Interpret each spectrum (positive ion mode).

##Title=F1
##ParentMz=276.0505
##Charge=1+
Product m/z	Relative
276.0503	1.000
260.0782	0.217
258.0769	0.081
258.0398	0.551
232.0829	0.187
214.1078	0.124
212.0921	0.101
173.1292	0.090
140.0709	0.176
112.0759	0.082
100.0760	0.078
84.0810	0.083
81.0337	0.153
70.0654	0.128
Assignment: Ion formula probably C13H10NO6+. RT 29 s.

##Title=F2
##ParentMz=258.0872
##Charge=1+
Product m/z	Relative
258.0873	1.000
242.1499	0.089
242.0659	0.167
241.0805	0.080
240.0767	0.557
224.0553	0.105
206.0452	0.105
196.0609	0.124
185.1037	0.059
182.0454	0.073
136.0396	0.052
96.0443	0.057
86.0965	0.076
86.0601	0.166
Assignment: C13H12N3O3+; most likely C13H11N3O3 as [M+H]+. No structure assigned. RT 33 s.

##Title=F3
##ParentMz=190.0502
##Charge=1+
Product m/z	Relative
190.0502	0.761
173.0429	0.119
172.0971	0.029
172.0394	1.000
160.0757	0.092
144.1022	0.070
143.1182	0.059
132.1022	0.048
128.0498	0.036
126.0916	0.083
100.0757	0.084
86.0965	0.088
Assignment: Ion formula probably C10H8NO3+. Confidence 0.62. RT 35 s.
Peak formulas, by exact mass: 190.0502 C10H8NO3+ (precursor); 172.0394 C10H6NO2+ (H2O lost)

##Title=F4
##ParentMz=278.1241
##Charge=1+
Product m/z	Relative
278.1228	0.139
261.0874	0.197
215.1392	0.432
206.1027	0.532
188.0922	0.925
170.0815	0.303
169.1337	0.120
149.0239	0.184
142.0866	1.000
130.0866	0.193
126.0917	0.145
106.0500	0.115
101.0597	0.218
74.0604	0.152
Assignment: C11H20NO7+; most likely C11H19NO7 as [M+H]+. No structure assigned. Confidence 0.88. RT 36 s.
Peak formulas, by exact mass: 278.1228 C11H20NO7+ (precursor); 206.1027 C8H16NO5+ (C3H4O2 lost); 188.0922 C8H14NO4+ (C3H6O3 lost); 170.0815 C8H12NO3+; 149.0239 C8H5O3+; 142.0866 C7H12NO2+; 130.0866 C6H12NO2+; 126.0917 C7H12NO+; 106.0500 C3H8NO3+; 101.0597 C5H9O2+; 74.0604 C3H8NO+

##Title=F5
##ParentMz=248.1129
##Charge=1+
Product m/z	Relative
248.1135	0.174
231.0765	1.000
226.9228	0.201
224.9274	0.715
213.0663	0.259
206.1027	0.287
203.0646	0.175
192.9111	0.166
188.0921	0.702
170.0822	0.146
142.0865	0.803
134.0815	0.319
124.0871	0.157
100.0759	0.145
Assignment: C10H18NO6+; most likely C10H17NO6 as [M+H]+. No structure assigned. RT 43 s.

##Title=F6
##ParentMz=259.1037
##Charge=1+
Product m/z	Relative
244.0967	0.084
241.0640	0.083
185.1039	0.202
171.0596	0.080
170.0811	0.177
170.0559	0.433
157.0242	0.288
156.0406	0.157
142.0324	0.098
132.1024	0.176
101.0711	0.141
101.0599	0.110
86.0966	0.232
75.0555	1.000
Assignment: Ion formula probably C9H15N4O5+. Confidence 0.59. RT 43 s.
Peak formulas, by exact mass: 185.1039 C7H13N4O2+ (C2H2O3 lost); 170.0811 C8H12NO3+ (CH3N3O2 lost); 170.0559 C6H8N3O3+ (C3H7NO2 lost); 157.0242 C5H5N2O4+; 156.0406 C5H6N3O3+; 132.1024 C6H14NO2+; 101.0711 C4H9N2O+; 101.0599 C5H9O2+; 86.0966 C5H12N+; 75.0555 C2H7N2O+

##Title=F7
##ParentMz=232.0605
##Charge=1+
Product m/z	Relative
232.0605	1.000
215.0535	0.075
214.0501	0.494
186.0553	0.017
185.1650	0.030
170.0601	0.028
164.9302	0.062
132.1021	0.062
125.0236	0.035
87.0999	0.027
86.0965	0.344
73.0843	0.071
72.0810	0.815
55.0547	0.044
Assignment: Losses from the precursor: H2O to 214.0501. By mass alone: 55.0547 C4H7+. No formula scored well. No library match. RT 47 s.

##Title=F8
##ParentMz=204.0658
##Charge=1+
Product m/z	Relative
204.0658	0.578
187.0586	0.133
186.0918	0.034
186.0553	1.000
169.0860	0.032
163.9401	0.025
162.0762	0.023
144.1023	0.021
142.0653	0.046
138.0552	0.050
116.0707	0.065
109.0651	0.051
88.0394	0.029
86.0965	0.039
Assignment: C11H10NO3+; most likely C11H9NO3 as [M+H]+. No structure assigned. Confidence 0.82. RT 51 s.
Peak formulas, by exact mass: 204.0658 C11H10NO3+ (precursor); 186.0553 C11H8NO2+ (H2O lost); 142.0653 C10H8N+ (CH2O3 lost); 138.0552 C7H8NO2+ (C4H2O lost)

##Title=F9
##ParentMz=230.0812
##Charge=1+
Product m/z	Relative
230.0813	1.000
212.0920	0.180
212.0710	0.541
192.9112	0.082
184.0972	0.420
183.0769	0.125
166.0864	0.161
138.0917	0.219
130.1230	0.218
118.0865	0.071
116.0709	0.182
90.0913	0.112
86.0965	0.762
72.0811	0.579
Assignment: Ion formula probably C13H12NO3+. RT 56 s.

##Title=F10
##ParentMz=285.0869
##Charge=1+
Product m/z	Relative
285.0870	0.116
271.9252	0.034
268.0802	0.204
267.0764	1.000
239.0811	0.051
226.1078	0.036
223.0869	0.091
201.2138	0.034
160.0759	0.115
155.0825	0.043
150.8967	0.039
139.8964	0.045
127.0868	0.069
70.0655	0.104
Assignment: C15H13N2O4+; most likely C15H12N2O4 as [M+H]+. No structure assigned. Confidence 0.88. RT 58 s.
Peak formulas, by exact mass: 285.0870 C15H13N2O4+ (precursor); 267.0764 C15H11N2O3+ (H2O lost); 239.0811 C14H11N2O2+ (CH2O2 lost); 223.0869 C14H11N2O+ (CH2O3 lost); 160.0759 C10H10NO+

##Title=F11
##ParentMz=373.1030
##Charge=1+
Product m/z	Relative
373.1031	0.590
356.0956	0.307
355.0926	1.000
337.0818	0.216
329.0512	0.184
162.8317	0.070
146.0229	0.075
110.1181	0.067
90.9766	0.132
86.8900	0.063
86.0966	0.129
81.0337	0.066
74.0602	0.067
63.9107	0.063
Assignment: Losses from the precursor: H2O to 355.0926, 2 H2O to 337.0818. By mass alone: 86.0966 C5H12N+, 81.0337 C5H5O+, 74.0602 C3H8NO+. No formula scored well. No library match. RT 66 s.

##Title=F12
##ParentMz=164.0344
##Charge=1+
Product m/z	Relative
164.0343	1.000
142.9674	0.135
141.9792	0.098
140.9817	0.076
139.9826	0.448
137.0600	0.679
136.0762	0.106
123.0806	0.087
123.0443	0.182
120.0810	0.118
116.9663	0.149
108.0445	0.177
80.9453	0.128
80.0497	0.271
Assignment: Ion formula probably C8H6NO3+. Much of the strong signal is not assigned to this ion. RT 84 s.

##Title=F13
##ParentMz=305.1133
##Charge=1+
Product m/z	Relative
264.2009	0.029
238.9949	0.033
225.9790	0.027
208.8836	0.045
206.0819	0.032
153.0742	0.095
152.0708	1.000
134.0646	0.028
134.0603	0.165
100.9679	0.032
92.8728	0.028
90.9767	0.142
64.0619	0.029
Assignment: Ion formula probably C15H17N2O5+. Confidence 0.61. RT 89 s.
Structure candidates for C15H16N2O5 [M+H]+, most likely first: Cc1ncc(CO)c(CNc2cc(C(=O)O)ccc2O)c1O (in silico), p=0.10; not listed, p=0.90
Peak formulas, by exact mass: 152.0708 C8H10NO2+; 134.0603 C8H8NO+

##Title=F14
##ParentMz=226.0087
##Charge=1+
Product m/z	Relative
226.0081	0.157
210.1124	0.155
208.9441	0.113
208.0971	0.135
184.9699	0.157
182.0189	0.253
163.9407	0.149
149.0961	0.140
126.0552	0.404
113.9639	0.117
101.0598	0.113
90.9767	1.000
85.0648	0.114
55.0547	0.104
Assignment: Losses from the precursor: CO2 to 182.0189. No formula scored well. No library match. RT 94 s.

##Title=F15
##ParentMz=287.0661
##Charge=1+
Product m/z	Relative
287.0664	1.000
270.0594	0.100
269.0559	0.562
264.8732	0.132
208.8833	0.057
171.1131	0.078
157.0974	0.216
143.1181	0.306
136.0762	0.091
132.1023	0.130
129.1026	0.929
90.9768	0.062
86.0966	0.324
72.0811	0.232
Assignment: Losses from the precursor: H2O to 269.0559. By mass alone: 136.0762 C8H10NO+, 132.1023 C6H14NO2+, 129.1026 C6H13N2O+, 86.0966 C5H12N+, 72.0811 C4H10N+. Often a marker: 86.0966 (leucine or isoleucine immonium); isomers are possible. No formula scored well. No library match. RT 127 s.
